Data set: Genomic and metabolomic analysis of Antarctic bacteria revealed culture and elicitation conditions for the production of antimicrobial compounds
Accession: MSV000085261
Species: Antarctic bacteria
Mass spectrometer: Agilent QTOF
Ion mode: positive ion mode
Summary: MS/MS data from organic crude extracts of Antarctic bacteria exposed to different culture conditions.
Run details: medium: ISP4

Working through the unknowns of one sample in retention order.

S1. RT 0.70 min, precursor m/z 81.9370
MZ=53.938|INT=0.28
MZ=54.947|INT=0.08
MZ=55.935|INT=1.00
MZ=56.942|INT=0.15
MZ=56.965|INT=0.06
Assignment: Likely inorganic or metal-containing ion.

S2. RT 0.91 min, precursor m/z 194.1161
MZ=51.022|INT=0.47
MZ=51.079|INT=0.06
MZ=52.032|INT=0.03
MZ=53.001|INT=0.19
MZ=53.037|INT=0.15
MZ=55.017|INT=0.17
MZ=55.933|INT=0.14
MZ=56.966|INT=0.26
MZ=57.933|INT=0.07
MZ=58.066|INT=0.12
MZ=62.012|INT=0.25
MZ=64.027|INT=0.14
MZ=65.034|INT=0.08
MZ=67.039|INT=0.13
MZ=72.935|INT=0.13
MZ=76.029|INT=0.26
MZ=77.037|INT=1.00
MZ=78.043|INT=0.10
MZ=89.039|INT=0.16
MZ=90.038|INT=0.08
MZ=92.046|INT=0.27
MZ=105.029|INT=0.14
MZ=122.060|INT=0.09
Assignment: Likely formula C11H15NO2 ([M+H]+, ion C11H16NO2+).
Fragment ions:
- 51.022 C4H3+ loss of C7H13NO2
- 53.001 C3HO+ loss of C8H15NO
- 55.017 C3H3O+ loss of C8H13NO
- 58.066 C3H8N+ loss of C8H8O2
- 77.037 C6H5+ loss of C5H11NO2
- 89.039 C7H5+ loss of C4H11NO2
- 122.060 C7H8NO+ loss of C4H8O

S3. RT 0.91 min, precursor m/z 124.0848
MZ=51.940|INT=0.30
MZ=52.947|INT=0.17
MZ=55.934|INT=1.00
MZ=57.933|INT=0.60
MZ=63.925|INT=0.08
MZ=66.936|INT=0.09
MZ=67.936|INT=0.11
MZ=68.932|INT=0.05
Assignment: Likely inorganic or metal-containing ion.

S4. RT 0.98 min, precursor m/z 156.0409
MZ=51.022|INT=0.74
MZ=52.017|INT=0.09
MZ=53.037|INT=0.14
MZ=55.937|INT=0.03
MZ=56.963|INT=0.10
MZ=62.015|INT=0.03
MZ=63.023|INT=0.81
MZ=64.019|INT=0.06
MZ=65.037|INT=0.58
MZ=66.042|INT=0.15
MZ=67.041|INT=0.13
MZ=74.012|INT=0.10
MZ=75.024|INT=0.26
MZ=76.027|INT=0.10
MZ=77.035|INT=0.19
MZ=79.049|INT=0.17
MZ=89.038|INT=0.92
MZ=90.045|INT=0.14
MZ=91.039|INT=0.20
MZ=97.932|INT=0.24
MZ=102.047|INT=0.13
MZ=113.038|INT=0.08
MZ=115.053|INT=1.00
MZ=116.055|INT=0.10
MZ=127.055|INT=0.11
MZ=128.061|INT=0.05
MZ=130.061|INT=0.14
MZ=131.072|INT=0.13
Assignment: Fragments with one fitting formula: 91.039 C3H7O3+, 64.019 C4H2N+, 63.023 C5H3+, 52.017 C3H2N+. No confident formula. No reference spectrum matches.

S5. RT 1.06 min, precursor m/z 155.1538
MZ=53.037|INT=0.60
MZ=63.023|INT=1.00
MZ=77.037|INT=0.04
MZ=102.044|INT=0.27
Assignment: Likely formula C9H18N2 ([M+H]+, ion C9H19N2+).
Ranked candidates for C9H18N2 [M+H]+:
- [(2Z)-cyclonon-2-en-1-yl]hydrazine, NNC1C=CCCCCCC1: 0.34
- something else: 0.66
Fragment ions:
- 53.037 C4H5+ loss of C5H14N2
- 63.023 C5H3+ loss of C4H16N2
- 77.037 C6H5+ loss of C3H14N2

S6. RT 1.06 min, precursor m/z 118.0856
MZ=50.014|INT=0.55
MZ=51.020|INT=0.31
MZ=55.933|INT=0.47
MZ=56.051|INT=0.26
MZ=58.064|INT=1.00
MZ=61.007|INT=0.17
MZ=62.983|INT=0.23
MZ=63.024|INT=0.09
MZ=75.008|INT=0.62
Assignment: Ion formula probably C5H12NO2+.
Fragment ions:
- 56.051 C3H6N+ loss of C2H6O2
- 58.064 C3H8N+ loss of C2H4O2

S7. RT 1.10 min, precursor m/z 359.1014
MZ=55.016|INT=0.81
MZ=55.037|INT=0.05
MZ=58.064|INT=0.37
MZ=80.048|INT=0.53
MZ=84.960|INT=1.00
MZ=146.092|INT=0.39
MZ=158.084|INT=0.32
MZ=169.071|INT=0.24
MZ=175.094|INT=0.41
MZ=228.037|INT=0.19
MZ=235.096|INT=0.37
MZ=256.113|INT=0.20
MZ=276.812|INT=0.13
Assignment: Fragments with one fitting formula: 58.064 C3H8N+, 55.016 C3H3O+. No confident formula. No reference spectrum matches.

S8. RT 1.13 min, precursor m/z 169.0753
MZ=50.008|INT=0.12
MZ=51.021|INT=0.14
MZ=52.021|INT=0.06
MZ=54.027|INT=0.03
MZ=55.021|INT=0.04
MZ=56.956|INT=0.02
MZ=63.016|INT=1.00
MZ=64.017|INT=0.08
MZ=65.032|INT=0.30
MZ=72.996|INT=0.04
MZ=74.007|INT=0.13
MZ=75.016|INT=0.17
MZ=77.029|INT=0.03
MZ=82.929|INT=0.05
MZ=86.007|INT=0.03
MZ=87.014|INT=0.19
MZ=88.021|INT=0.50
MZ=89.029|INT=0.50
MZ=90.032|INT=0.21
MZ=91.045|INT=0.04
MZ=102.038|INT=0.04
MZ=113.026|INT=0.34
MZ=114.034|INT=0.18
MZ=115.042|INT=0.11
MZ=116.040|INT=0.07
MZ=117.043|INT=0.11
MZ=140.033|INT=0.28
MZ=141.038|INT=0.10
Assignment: Ion formula C11H9N2+; adduct and structure open. A better scan would help confirm this. Some main peaks are unassigned, so the spectrum may be mixed.

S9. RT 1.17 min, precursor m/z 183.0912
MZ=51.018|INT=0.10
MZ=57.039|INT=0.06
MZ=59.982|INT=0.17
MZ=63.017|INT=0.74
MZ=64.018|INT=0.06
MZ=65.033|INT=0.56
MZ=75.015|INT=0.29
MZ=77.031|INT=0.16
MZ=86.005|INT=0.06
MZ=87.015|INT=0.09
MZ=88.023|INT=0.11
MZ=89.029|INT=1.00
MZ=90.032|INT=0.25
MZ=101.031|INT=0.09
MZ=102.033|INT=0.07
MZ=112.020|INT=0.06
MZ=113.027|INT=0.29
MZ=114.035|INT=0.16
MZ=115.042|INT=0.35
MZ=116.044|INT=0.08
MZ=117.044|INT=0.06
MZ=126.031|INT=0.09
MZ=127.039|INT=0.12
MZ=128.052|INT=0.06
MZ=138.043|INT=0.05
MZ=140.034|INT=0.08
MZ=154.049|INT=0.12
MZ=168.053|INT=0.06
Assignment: Ion formula probably C12H11N2+. A better scan would help confirm this. Some main peaks are unassigned, so the spectrum may be mixed.

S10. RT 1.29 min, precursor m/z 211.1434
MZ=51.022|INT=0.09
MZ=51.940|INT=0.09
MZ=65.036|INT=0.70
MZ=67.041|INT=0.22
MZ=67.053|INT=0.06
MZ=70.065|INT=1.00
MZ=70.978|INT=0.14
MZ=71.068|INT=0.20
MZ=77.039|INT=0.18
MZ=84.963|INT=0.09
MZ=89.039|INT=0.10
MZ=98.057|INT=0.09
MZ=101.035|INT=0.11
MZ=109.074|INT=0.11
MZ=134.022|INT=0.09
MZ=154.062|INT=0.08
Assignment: Likely formula C11H18N2O2 ([M+H]+, ion C11H19N2O2+).

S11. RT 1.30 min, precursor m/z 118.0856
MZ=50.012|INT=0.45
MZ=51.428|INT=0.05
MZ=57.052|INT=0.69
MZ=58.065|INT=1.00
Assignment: Ion formula C5H12NO2+; adduct and structure open. Some main peaks are unassigned, so the spectrum may be mixed.

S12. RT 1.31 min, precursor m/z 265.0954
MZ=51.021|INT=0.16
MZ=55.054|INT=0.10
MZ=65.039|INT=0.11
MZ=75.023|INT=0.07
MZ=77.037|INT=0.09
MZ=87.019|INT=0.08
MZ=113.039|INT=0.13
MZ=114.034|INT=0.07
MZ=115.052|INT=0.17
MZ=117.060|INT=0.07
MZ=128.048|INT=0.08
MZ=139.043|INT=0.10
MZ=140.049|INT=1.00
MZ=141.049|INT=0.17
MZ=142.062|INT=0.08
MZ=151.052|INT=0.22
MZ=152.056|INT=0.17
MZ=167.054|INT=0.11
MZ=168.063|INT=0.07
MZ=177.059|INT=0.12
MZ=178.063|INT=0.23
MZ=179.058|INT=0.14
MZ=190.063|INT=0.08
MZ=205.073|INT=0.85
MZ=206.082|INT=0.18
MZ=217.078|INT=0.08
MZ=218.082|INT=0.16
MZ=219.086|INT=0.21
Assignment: Likely formula C16H12N2O2 ([M+H]+, ion C16H13N2O2+).

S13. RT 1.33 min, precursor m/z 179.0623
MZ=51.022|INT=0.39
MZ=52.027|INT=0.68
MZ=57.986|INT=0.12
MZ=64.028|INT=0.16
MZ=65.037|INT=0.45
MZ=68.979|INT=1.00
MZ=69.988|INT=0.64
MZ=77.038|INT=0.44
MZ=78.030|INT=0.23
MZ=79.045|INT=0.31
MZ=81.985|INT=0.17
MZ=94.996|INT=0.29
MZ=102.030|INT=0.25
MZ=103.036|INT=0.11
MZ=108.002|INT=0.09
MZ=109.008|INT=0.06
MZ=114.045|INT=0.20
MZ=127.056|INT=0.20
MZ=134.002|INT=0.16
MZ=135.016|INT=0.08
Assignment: [M+H]+ of C9H10N2S; best candidate, uncertain: N,N-dimethyl-1,3-benzothiazol-2-amine, CN(C)c1nc2ccccc2s1.
Ranked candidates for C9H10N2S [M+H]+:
- N,N-dimethyl-1,3-benzothiazol-2-amine, CN(C)c1nc2ccccc2s1: 0.57
- something else: 0.43
Fragment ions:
- 51.022 C4H3+ loss of C5H8N2S
- 65.037 C5H5+ loss of C4H6N2S
- 68.979 C3HS+ loss of C6H10N2
- 77.038 C6H5+ loss of C3H6N2S
- 94.996 C5H3S+ loss of C4H8N2

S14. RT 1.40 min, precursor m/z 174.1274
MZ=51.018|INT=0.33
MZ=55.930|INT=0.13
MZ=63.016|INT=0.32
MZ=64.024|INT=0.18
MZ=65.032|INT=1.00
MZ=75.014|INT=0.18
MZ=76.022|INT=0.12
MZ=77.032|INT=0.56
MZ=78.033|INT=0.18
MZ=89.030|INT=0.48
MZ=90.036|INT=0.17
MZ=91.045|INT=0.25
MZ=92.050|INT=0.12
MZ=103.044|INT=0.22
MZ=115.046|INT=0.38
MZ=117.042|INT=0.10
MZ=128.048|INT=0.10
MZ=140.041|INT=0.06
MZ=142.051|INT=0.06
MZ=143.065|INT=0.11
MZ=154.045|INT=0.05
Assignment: Ion formula probably C12H16N+. Some main peaks are unassigned, so the spectrum may be mixed.

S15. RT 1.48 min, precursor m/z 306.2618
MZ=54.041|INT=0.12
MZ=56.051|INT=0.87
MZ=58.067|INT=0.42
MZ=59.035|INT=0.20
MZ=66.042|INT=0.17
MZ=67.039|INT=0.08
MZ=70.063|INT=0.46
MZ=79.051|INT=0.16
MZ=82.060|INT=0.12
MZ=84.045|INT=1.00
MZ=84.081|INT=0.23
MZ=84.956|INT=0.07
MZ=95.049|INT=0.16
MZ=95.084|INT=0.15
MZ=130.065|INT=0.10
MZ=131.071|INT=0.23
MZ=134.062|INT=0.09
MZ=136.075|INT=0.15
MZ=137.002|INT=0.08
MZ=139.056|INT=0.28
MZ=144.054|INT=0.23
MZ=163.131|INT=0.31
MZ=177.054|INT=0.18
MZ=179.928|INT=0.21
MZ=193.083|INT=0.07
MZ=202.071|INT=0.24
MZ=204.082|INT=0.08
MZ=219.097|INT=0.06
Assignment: Ion formula probably C16H36NO4+. A better scan would help confirm this.

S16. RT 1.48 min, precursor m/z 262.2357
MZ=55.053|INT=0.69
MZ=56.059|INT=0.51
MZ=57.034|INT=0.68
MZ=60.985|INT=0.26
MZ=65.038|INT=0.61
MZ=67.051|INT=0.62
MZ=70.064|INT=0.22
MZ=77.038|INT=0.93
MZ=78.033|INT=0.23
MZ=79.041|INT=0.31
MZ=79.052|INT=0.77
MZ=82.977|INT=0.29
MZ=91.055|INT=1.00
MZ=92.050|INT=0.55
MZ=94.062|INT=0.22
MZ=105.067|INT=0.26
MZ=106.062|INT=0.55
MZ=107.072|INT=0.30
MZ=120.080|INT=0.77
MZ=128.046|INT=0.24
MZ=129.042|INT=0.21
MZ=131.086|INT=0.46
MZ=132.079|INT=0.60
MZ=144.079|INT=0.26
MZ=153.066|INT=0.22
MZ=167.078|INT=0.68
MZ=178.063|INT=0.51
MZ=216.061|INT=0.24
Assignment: Ion formula probably C14H32NO3+. A better scan would help confirm this.

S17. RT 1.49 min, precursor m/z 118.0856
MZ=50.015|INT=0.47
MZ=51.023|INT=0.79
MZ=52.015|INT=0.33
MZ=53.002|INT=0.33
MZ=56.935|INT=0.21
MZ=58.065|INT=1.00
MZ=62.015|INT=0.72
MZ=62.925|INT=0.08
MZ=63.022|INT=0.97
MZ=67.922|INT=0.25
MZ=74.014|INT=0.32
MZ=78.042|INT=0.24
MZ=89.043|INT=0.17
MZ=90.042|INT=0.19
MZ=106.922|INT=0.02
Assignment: Ion formula probably C5H12NO2+.

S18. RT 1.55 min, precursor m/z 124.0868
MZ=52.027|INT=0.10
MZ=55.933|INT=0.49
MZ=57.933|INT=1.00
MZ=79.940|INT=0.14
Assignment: Likely inorganic or metal-containing ion. A better scan would help confirm this.

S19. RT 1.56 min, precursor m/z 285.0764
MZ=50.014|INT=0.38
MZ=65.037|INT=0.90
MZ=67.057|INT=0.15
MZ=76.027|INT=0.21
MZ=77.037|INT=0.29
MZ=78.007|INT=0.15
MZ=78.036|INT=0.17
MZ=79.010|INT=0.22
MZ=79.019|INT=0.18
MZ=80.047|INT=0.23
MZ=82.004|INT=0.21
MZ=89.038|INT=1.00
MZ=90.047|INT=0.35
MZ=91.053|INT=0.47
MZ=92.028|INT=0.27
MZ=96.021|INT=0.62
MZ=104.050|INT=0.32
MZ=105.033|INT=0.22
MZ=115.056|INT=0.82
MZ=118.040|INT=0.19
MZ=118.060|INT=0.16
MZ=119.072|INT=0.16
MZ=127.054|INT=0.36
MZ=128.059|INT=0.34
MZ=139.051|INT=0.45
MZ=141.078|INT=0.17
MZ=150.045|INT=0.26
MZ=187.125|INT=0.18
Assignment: Ion formula probably C16H13O5+.
Fragment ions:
- 65.037 C5H5+
- 77.037 C6H5+
- 79.019 C5H3O+
- 89.038 C7H5+ loss of C9H8O5
- 91.053 C7H7+ loss of C9H6O5
- 105.033 C7H5O+ loss of C9H8O4
- 127.054 C10H7+ loss of C6H6O5
